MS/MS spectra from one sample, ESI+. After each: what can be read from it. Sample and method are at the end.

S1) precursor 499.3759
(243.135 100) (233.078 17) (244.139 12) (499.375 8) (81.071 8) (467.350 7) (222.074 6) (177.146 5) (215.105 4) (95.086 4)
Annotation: Best ion formula, uncertain: C30H52NaO4+. Retention time: 12.9 min.

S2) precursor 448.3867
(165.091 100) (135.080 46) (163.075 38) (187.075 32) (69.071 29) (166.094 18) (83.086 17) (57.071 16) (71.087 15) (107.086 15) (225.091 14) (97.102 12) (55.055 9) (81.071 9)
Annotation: Low-mass fragments fit 107.086 C8H11+, 97.102 C7H13+, 83.086 C6H11+, 81.071 C6H9+, 71.087 C5H11+, 69.071 C5H9+. Retention time: 12.9 min.

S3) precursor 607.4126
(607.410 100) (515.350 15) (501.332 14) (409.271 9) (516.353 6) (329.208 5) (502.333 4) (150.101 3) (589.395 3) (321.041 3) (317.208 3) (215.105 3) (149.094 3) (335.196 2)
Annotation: Not annotated. Retention time: 12.9 min.

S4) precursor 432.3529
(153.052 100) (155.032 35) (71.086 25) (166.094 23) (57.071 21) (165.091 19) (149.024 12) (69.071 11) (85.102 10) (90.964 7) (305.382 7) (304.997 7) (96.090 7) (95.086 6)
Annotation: Low-mass fragments fit 95.086 C7H11+, 85.102 C6H13+, 71.086 C5H11+, 69.071 C5H9+. Retention time: 13.0 min.

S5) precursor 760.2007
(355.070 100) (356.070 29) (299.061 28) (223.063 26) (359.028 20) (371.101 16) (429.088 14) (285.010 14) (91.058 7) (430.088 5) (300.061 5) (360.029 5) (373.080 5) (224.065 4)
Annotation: Likely siloxane background ion. Confidence 0.95. Retention time: 13.0 min.

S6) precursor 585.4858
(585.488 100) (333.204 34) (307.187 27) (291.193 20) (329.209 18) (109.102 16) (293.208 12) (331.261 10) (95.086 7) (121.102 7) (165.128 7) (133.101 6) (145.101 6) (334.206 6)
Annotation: Low-mass fragments fit 121.102 C9H13+, 109.102 C8H13+, 95.086 C7H11+. Retention time: 13.1 min.

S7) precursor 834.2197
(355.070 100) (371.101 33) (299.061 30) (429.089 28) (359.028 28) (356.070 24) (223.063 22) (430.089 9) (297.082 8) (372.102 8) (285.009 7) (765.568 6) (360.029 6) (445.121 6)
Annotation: Likely siloxane background ion. Confidence 0.95. Retention time: 13.2 min.

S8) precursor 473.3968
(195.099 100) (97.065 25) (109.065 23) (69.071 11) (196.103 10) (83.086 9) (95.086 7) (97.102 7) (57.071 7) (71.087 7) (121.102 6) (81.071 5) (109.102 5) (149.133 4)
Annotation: Low-mass fragments fit 121.102 C9H13+, 109.102 C8H13+, 109.065 C7H9O+, 97.102 C7H13+, 97.065 C6H9O+, 95.086 C7H11+, 83.086 C6H11+, 81.071 C6H9+, 69.071 C5H9+. Retention time: 13.2 min.

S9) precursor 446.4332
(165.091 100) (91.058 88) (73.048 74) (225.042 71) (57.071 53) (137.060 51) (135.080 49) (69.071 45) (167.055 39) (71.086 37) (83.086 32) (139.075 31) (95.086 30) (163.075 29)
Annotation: Composition C28H57NNaO+; not identified further. This ion alone may not settle the call. Some main peaks are unassigned, so the spectrum may be mixed. Retention time: 13.3 min.

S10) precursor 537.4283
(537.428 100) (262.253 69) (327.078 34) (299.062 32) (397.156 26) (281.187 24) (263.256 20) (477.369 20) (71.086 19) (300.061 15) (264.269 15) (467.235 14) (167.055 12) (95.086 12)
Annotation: Low-mass fragments fit 95.086 C7H11+, 71.086 C5H11+. Retention time: 13.3 min.

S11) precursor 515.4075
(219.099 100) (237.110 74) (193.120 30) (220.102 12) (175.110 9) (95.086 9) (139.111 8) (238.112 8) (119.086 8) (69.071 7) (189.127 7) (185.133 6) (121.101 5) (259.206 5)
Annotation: Low-mass fragments fit 121.101 C9H13+, 95.086 C7H11+, 69.071 C5H9+. Retention time: 13.4 min.

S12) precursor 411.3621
(81.071 100) [C6H9+] (411.362 26) [C29H47O+ (precursor)] (95.086 22) [C7H11+] (107.050 19) [C7H7O+] (157.101 15) [C12H13+] (69.071 14) [C5H9+] (107.086 12) [C8H11+] (57.071 12) [C4H9+] (135.117 11) [C10H15+] (71.086 11) [C5H11+] (109.102 11) [C8H13+] (93.070 9) [C7H9+] (121.101 8) [C9H13+] (83.086 7) [C6H11+]
Annotation: C29H47O+; most likely C29H46O as [M+H]+. No structure assigned. Class: Steroids and steroid derivatives. Confidence 0.80. Retention time: 13.4 min.
Candidates, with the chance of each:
Stigmasta-3,5-dien-7-one, CCC(CCC(C)C1CCC2C3C(=O)C=C4C=CCCC4(C)C3CCC12C)C(C)C as [M+H]+ 23%
CCC(CCC(C)C1CCC2C3C(=O)C=C4CC(O)CCC4(C)C3CCC12C)C(C)C as [M+H-H2O]+ 6%
Stigmasta-4,6-dien-3-one, CCC(CCC(C)C1CCC2C3C=CC4=CC(=O)CCC4(C)C3CCC12C)C(C)C as [M+H]+ 4%
none of these 67%

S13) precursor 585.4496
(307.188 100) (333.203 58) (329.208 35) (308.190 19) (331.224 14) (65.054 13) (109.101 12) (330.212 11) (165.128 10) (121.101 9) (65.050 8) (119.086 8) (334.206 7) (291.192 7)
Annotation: Low-mass fragments fit 121.101 C9H13+, 119.086 C9H11+, 109.101 C8H13+. Retention time: 13.4 min.

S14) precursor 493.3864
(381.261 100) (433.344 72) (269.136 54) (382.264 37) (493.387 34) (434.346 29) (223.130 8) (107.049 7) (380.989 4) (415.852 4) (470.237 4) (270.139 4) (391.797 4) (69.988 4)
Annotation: Best ion formula, uncertain: C28H54NaO5+. This scan alone may not settle the call. Retention time: 13.5 min.

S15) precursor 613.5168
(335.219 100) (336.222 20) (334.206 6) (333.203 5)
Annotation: Formula candidates: C35H69N2O6+ 0.10. Retention time: 13.6 min.

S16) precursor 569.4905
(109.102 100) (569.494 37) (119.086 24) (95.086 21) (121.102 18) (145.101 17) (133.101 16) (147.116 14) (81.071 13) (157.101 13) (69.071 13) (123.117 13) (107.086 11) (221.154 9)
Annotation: Formula candidates: C38H65O3+ 0.18. Low-mass fragments fit 123.117 C9H15+, 121.102 C9H13+, 119.086 C9H11+, 109.102 C8H13+, 107.086 C8H11+, 95.086 C7H11+, 81.071 C6H9+. Retention time: 13.6 min.

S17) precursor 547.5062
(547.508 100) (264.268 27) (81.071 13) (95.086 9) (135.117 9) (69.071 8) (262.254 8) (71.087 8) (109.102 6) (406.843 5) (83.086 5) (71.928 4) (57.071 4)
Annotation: Low-mass fragments fit 109.102 C8H13+, 95.086 C7H11+, 83.086 C6H11+, 81.071 C6H9+, 69.071 C5H9+, 57.071 C4H9+. Retention time: 13.7 min.

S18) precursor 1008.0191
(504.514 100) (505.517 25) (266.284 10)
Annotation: Best ion formula, uncertain: C68H131N2O2+. This ion alone may not settle the call. Retention time: 13.7 min.

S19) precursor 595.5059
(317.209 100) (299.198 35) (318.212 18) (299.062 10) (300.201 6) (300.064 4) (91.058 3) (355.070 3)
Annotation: Formula candidates: C35H67N2O5+ 0.09. Retention time: 13.7 min.

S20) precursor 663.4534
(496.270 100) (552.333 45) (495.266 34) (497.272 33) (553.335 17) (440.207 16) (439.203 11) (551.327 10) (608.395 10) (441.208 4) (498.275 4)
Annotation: Best ion formula, uncertain: C42H64O4P+. Retention time: 13.7 min.

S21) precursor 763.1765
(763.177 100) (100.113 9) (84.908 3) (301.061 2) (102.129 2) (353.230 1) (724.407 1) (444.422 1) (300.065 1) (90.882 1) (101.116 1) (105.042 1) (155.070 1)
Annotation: Low-mass fragments fit 102.129 C6H16N+, 100.113 C6H14N+. Retention time: 13.8 min.

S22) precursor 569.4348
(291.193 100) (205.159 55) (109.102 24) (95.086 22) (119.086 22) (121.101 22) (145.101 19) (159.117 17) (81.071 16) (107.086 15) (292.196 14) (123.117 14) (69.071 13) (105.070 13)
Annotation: Low-mass fragments fit 121.101 C9H13+, 119.086 C9H11+, 109.102 C8H13+, 107.086 C8H11+, 105.070 C8H9+, 95.086 C7H11+, 81.071 C6H9+, 69.071 C5H9+. Retention time: 13.9 min.

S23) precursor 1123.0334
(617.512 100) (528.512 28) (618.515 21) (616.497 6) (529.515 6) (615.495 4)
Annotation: Best ion formula, uncertain: C73H136NO6+. Some main peaks are unassigned, so the spectrum may be mixed. Retention time: 14.0 min.

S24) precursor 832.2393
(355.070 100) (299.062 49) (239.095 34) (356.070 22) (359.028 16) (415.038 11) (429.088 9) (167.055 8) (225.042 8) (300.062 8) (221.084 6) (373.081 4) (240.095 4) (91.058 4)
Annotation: Likely siloxane background ion. Confidence 0.95. Retention time: 14.0 min.

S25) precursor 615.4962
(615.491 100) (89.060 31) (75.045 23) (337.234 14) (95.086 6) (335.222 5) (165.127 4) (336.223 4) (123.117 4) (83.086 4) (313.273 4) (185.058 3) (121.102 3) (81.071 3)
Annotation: Low-mass fragments fit 123.117 C9H15+, 121.102 C9H13+, 95.086 C7H11+, 89.060 C4H9O2+, 83.086 C6H11+, 81.071 C6H9+, 75.045 C3H7O2+. Retention time: 14.1 min.

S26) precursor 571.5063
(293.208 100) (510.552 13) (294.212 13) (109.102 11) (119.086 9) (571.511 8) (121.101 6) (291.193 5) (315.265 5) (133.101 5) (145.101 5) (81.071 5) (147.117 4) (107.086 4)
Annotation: Low-mass fragments fit 121.101 C9H13+, 119.086 C9H11+, 109.102 C8H13+. Retention time: 14.1 min.

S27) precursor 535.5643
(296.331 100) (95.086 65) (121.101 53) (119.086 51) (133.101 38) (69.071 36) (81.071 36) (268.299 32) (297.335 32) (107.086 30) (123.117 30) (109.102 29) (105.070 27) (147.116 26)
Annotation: Best ion formula, uncertain: C36H72NO+. The selected precursor is its M+1 isotope peak. Confidence 0.68. Retention time: 14.2 min.

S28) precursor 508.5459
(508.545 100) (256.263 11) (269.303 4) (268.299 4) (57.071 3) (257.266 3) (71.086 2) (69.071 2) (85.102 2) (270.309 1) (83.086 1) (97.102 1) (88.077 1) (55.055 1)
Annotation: Low-mass fragments fit 97.102 C7H13+, 88.077 C4H10NO+, 85.102 C6H13+, 83.086 C6H11+, 71.086 C5H11+, 69.071 C5H9+. Retention time: 14.2 min.

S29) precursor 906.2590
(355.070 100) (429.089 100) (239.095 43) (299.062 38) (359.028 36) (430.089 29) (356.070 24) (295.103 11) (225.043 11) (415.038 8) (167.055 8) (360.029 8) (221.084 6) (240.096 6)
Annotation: Likely siloxane background ion. Confidence 0.95. Retention time: 14.2 min.

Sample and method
Source: Desmonostoc muscorum
Instrument: Q Exactive Focus
Preparation in this study: SPE fractionation with n-hexane, ethyl acetate and methanol; analysed on a Q Exactive Focus.
Material: cyanobacterial biomass extract
Method: Q Exactive Focus
Strain: LEGE 12446
Project: Desmonostoc muscorum LEGE 12446
Accession: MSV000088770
